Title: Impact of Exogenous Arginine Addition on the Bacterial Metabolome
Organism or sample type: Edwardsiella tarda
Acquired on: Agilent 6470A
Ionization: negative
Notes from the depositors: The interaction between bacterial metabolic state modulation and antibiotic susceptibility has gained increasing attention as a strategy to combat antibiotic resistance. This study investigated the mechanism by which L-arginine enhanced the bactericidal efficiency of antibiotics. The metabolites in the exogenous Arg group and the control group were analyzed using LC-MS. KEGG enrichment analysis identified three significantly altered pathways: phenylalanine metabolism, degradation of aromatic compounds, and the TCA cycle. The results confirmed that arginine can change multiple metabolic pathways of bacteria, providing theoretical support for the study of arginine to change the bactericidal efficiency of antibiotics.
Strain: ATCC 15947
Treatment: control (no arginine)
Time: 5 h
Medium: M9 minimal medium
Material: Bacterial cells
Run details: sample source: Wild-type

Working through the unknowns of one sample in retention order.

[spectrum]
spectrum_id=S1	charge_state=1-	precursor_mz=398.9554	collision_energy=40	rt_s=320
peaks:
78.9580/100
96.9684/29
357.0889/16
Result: Likely inorganic or metal-containing ion. The spectrum may be mixed.

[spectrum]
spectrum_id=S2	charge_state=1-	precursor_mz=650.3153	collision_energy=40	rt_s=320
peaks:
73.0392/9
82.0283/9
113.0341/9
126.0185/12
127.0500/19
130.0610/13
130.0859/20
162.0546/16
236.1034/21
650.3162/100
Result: No formula scored well. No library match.

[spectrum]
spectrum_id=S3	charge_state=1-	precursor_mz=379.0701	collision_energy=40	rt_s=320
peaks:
78.9578/100 O3P- metaphosphate
146.0811/35 C6H12NO3-
172.9975/59 C4H7NaO4P-
181.0263/15
217.1184/8 C9H17N2O4- (C2H4NaO3PS lost)
230.0190/7 C6H10NNaO5P- (C5H11NO2S lost)
248.0301/91
277.1227/8 C11H21N2O4S- (piece *OCC(C)(C)C(O)C(=O)NCCC(=O)NCCS)
319.0658/12 C9H17N2NaO7P- (C2H4S lost)
379.0706/100 C11H21N2NaO7PS- precursor
Result: [M+Na-2H]- of C11H23N2O7PS, probably Phosphopantetheine, CC(C)(COP(=O)(O)O)C(O)C(=O)NCCC(=O)NCCS. This ion alone may not settle the call.

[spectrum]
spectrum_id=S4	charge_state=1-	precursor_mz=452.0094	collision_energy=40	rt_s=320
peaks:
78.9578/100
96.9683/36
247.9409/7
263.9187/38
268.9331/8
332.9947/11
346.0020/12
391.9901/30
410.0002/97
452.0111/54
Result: Likely inorganic or metal-containing ion.

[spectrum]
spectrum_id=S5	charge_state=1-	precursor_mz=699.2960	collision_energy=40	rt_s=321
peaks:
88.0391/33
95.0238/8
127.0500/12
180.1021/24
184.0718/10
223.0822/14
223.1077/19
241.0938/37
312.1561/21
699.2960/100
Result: No formula scored well. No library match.

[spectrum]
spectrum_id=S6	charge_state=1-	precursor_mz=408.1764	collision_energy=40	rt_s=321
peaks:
78.9579/30
119.0488/67 C8H7O-
129.1021/21 C6H13N2O-
163.0390/16 C9H7O3-
165.1024/17 C9H13N2O-
166.0860/40 C9H12NO2-
180.0656/66 C9H10NO3-
373.1402/100 C19H21N2O6- (H2O + NH3 lost)
390.1669/95 C19H24N3O6- (H2O lost)
408.1767/83 C19H26N3O7- precursor
Result: [M-H]- of C19H27N3O7; a weak lead is Asp-Ile-Tyr, CCC(C)C(NC(=O)C(N)CC(=O)O)C(=O)NC(Cc1ccc(O)cc1)C(=O)O or something close to it.
Structure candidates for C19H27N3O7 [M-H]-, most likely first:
Asp-Ile-Tyr, CCC(C)C(NC(=O)C(N)CC(=O)O)C(=O)NC(Cc1ccc(O)cc1)C(=O)O: 0.10
Asp-Leu-Tyr, CC(C)CC(NC(=O)C(N)CC(=O)O)C(=O)NC(Cc1ccc(O)cc1)C(=O)O: 0.06
other: 0.84

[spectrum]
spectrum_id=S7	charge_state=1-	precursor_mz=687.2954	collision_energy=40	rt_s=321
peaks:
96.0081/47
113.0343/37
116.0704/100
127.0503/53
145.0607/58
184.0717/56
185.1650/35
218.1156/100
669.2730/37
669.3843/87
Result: No formula scored well. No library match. The spectrum may be mixed.

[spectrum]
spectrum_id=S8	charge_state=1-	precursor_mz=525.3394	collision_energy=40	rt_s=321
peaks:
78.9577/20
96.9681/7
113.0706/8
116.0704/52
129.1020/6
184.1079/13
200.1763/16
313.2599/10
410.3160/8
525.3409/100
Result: No formula scored well. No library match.

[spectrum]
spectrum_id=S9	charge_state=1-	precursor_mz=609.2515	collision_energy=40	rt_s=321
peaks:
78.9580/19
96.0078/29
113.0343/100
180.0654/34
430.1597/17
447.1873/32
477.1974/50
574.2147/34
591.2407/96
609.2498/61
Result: No formula scored well. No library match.

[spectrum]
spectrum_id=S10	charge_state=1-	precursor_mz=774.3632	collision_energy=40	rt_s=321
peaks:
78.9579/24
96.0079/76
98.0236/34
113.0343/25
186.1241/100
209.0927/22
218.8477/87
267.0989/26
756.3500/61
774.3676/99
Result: Precursor loses H2O to 756.3500. No formula scored well. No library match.

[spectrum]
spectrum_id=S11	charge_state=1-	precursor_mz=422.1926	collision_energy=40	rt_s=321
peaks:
78.9580/13
128.0341/11 C5H6NO3-
163.0392/11 C9H7O3-
180.0656/37 C9H10NO3-
180.1023/19 C10H14NO2-
222.1238/11 C11H16N3O2-
253.2179/10
254.2209/33
404.1853/19
422.1926/100 C20H28N3O7- precursor
Result: C20H28N3O7-; most likely C20H29N3O7 as [M-H]-. No structure assigned.
Structure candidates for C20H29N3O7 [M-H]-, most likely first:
Glu-Leu-Tyr, CC(C)CC(NC(=O)C(N)CCC(=O)O)C(=O)NC(Cc1ccc(O)cc1)C(=O)O: 0.11
Glu-Ile-Tyr, CCC(C)C(NC(=O)C(N)CCC(=O)O)C(=O)NC(Cc1ccc(O)cc1)C(=O)O: 0.10
other: 0.79

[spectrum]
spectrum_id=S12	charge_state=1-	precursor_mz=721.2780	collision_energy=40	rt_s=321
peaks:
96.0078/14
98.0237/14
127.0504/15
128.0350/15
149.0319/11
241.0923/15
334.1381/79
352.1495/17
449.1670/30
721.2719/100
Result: No formula scored well. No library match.

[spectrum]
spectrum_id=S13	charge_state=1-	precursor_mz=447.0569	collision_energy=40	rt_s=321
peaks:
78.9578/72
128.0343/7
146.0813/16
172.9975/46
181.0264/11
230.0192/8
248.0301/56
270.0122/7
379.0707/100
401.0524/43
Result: No formula scored well. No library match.

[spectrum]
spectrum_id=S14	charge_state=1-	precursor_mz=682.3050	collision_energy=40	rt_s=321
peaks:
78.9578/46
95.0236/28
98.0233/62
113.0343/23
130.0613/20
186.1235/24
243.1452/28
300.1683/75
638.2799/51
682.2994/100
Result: No formula scored well. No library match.

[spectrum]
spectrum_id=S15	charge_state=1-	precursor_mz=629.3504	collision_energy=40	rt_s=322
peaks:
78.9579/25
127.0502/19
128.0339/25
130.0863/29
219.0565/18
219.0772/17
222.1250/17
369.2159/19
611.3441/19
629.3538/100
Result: No formula scored well. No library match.
